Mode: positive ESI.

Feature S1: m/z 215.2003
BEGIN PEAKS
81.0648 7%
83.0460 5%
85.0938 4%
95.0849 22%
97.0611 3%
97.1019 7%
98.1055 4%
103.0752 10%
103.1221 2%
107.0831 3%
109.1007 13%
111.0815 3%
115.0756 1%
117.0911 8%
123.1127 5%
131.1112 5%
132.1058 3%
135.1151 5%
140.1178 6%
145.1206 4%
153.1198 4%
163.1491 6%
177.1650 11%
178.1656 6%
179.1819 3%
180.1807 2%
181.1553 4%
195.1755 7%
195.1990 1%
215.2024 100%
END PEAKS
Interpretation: Fragments with one fitting formula: 97.1019 C7H13+. Formula: undetermined. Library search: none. tR 393 s.

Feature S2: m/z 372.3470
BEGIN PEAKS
109.0988 3%
111.1166 2%
117.0572 3%
134.0446 3%
134.1173 2%
167.1803 2%
182.1304 2%
192.1103 2%
211.1327 2%
221.1315 2%
229.2068 2%
253.1575 2%
255.1642 3%
268.0656 2%
268.2646 8% <C17H34NO+>
269.2793 2%
282.2911 4%
282.3463 2%
283.2637 89% <C18H35O2+ (loss of C4H11NO)>
283.3227 1%
284.2647 18%
285.2697 2%
286.1774 2%
287.2302 1%
293.2142 2%
297.2474 2%
315.1619 2%
315.2533 1%
325.2068 2%
353.2088 3%
353.2972 2%
354.3228 2%
355.2945 2%
356.2915 1%
370.3008 2%
372.3473 100% <precursor>
END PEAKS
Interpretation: Tentatively 2-hexadecanoyloxyethyl-(2-hydroxyethyl)-dimethylazanium, CCCCCCCCCCCCCCCC(=O)OCC[N+](C)(C)CCO or a related isomer (C22H46NO3, [M]+). Class: Organonitrogen compounds. Confidence 0.58. tR 389 s.
Structure candidates for C22H46NO3 [M]+, most likely first: 2-hexadecanoyloxyethyl-(2-hydroxyethyl)-dimethylazanium, CCCCCCCCCCCCCCCC(=O)OCC[N+](C)(C)CCO 58%; something else 42%

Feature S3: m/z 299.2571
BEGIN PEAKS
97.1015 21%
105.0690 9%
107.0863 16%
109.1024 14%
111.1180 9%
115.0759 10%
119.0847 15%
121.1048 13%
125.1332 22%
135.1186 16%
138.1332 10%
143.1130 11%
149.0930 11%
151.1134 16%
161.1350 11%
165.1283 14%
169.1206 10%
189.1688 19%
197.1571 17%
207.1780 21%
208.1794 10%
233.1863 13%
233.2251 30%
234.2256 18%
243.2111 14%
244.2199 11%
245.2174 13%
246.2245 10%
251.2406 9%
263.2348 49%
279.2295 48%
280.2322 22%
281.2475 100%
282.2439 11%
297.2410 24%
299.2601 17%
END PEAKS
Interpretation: Ion formula C18H35O3+; adduct and structure open. tR 390 s.

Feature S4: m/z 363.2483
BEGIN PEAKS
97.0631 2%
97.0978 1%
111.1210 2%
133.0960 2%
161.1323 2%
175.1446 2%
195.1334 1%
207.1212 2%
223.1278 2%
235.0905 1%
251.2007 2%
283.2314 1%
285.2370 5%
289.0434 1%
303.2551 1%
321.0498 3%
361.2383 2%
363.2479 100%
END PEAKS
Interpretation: Best ion formula, uncertain: C20H36NaO4+. A better scan would help confirm this. tR 387 s.

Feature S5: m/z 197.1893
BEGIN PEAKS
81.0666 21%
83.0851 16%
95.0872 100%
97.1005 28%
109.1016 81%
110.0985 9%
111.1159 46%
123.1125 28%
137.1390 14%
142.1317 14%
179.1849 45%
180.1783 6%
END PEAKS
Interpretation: Fragments with one fitting formula: 111.1159 C8H15+, 109.1016 C8H13+, 97.1005 C7H13+, 83.0851 C6H11+. Formula: undetermined. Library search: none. tR 391 s.

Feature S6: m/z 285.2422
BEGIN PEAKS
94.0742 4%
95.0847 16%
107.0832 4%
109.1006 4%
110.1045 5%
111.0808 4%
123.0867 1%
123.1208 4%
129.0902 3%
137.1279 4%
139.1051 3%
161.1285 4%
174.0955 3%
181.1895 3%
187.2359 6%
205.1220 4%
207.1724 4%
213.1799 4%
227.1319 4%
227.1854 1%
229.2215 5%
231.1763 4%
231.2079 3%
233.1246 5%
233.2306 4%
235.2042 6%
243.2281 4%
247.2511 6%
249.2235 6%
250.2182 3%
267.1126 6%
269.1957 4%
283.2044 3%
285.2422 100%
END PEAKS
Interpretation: Best ion formula, uncertain: C17H33O3+. tR 394 s.

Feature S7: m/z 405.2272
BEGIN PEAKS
147.1206 1%
179.0817 1%
325.2724 100% <C18H38NaO3+ (loss of SO3)>
326.2767 19%
327.2779 2%
405.2299 11% <precursor>
END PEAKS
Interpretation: Best ion formula, uncertain: C18H38NaO6S+. Confidence 0.52. tR 394 s.
Structure candidates for C18H38O6S [M+Na]+, most likely first: 2-(2-tetradecoxyethoxy)ethyl hydrogen sulfate, CCCCCCCCCCCCCCOCCOCCOS(=O)(=O)O 27%; something else 73%

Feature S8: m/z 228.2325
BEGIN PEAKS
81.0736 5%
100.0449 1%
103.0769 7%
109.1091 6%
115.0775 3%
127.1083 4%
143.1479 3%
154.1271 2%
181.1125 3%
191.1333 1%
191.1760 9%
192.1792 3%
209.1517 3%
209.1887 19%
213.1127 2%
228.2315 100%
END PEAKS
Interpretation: Best ion formula, uncertain: C14H30NO+. A better scan would help confirm this. tR 387 s.

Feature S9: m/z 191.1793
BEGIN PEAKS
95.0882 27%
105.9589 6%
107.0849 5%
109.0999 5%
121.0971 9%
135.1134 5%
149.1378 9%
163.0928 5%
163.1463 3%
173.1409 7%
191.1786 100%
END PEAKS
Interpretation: Ion formula C14H23+; adduct and structure open. A better scan would help confirm this. tR 394 s.

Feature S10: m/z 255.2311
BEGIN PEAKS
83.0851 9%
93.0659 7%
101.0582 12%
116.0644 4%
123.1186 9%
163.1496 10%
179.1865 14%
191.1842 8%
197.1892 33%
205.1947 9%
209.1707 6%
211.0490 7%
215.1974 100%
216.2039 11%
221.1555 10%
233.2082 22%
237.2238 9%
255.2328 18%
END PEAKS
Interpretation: Ion formula C16H31O2+; adduct and structure open. A better scan would help confirm this. Much of the strong signal is not assigned to this ion. tR 388 s.

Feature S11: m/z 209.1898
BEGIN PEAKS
93.0727 5%
95.0899 4%
97.0661 2%
97.1019 5% <C7H13+>
102.9716 2%
107.0800 3%
109.1020 4% <C8H13+>
110.1037 1%
111.0763 2%
111.1124 1%
113.0938 1%
121.1006 2% <C9H13+ (loss of C5H12O)>
123.1193 2%
125.0925 2%
125.1320 1% <C9H17+ (loss of C5H8O)>
135.1186 5%
137.1301 1%
149.1387 3%
150.1401 2%
151.0982 1%
151.1567 1%
152.1428 1%
179.1733 1%
191.1455 3%
191.1801 26% <C14H23+ (loss of H2O)>
192.1849 1%
209.1909 100% <precursor>
END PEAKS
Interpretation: Ion formula C14H25O+; adduct and structure open. A better scan would help confirm this. Confidence 0.98. tR 394 s.

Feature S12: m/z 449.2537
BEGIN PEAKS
97.0631 1%
108.0872 2%
151.1491 1%
156.0706 2%
167.1063 1%
173.0719 1%
179.1023 1%
186.1299 2%
201.1663 1%
221.1585 1%
232.1737 1%
238.0875 1%
245.1422 2%
248.1662 1%
251.1631 1%
252.2052 1%
258.1579 1%
271.1529 2%
273.2314 1%
283.1865 2%
293.1635 1%
330.1625 1%
349.2361 1%
369.1915 2%
369.2982 100% <C20H42NaO4+ (loss of SO3)>
370.2973 16%
371.3004 1%
383.3722 1%
405.2253 3%
429.3230 1%
431.3546 2%
433.3115 1%
447.3073 1%
449.2578 16% <precursor>
END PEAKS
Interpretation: Likely 2-[2-(2-tetradecoxyethoxy)ethoxy]ethyl hydrogen sulfate, CCCCCCCCCCCCCCOCCOCCOCCOS(=O)(=O)O or a close isomer (C20H42O7S, [M+Na]+). Class: Organic sulfuric acids and derivatives. Confidence 0.77. tR 394 s.
Structure candidates for C20H42O7S [M+Na]+, most likely first: 2-[2-(2-tetradecoxyethoxy)ethoxy]ethyl hydrogen sulfate, CCCCCCCCCCCCCCOCCOCCOCCOS(=O)(=O)O 77%; something else 23%

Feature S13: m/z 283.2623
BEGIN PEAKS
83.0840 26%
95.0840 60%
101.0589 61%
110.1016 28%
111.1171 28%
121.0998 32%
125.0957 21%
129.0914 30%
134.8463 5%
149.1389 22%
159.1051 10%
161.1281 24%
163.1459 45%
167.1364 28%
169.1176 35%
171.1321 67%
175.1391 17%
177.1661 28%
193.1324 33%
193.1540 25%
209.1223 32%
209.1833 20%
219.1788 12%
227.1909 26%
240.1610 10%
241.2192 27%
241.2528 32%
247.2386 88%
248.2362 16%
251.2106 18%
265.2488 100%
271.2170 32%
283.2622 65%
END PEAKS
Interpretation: Ion C18H35O2+, likely [M+H]+ of C18H34O2; structure open. Much of the strong signal is not assigned to this ion. tR 390 s.

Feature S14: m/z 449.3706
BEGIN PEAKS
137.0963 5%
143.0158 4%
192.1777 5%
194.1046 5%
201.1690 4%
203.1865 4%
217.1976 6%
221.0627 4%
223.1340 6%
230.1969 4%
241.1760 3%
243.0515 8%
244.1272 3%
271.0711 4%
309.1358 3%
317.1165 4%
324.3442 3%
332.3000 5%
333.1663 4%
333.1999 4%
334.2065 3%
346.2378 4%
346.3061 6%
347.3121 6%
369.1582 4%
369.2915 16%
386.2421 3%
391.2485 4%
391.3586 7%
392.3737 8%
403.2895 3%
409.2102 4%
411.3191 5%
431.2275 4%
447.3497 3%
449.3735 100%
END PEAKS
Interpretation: Ion formula C25H50N2NaO3+; adduct and structure open. Another ion of the same compound would help confirm this. tR 387 s.

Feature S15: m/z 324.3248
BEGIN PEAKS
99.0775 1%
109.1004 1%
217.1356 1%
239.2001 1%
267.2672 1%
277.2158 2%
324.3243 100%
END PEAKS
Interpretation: Best ion formula, uncertain: C21H42NO+. A better scan would help confirm this. tR 387 s.

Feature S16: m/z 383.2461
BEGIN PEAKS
89.0596 6% <C4H9O2+>
95.0835 1%
97.1040 1%
107.0700 100% <C4H11O3+>
108.0735 6%
127.1484 1%
141.1633 3%
147.1144 1%
173.1285 1%
180.1129 2%
187.0236 21%
188.0295 1%
192.1877 1%
303.2885 29% <C18H39O3+ (loss of SO3)>
304.2936 3%
305.2650 1%
319.2316 1%
367.2759 1%
381.2896 1%
383.2455 5% <precursor>
END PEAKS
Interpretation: Likely 2-(2-tetradecoxyethoxy)ethyl hydrogen sulfate, CCCCCCCCCCCCCCOCCOCCOS(=O)(=O)O or a close isomer (C18H38O6S, [M+H]+). Class: Organic sulfuric acids and derivatives. Confidence 0.75. tR 392 s.
Structure candidates for C18H38O6S [M+H]+, most likely first: 2-(2-tetradecoxyethoxy)ethyl hydrogen sulfate, CCCCCCCCCCCCCCOCCOCCOS(=O)(=O)O 75%; something else 25%

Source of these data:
Organism: Homo sapiens
MS platform: maXis
Preparation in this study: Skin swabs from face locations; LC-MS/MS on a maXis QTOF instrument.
Time: day 1, 24 hours after first use
Material: facial skin swab
Treatment: Colgate facial cleanser
Study: Colgate facial cleanser longitudinal study Skin samples
Keywords: Facial cleanser, skin, temporal
Accession: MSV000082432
